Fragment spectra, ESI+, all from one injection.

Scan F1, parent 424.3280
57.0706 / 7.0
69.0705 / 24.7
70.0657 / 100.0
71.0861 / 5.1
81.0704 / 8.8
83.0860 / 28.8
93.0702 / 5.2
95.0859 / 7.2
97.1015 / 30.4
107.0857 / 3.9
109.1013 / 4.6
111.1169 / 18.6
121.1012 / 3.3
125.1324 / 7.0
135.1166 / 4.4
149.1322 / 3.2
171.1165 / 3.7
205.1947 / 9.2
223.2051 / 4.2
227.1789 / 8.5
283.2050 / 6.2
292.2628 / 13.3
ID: By mass alone: 125.1324 C9H17+, 111.1169 C8H15+, 97.1015 C7H13+, 95.0859 C7H11+, 93.0702 C7H9+. No formula scored well. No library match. Eluted at 50.0 min.

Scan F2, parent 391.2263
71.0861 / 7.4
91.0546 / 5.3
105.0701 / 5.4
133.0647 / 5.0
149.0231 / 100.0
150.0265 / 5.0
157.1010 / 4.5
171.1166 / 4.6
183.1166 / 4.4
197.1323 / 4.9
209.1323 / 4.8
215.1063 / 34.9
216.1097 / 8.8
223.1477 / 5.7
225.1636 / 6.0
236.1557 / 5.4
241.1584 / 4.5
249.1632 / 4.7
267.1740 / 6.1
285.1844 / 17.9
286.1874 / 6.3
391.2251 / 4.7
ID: By mass alone: 105.0701 C8H9+. No formula scored well. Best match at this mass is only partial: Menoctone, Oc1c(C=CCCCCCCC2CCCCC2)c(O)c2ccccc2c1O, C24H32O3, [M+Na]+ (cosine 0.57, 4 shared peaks). Eluted at 50.0 min.

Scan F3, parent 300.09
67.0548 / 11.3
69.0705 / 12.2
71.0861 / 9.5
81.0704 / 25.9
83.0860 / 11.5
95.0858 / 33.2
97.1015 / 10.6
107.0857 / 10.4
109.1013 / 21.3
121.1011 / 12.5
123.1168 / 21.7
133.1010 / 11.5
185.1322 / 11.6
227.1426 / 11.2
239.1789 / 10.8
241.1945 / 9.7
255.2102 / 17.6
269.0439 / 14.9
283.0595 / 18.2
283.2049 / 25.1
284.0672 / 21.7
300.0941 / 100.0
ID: By mass alone: 133.1010 C10H13+, 123.1168 C9H15+, 121.1011 C9H13+, 109.1013 C8H13+, 107.0857 C8H11+, 97.1015 C7H13+, 95.0858 C7H11+. No formula scored well. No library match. Eluted at 50.0 min.

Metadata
Organism: Aspergillus wentii
MS platform: Q Exactive
Project: FAC-MS A terreus
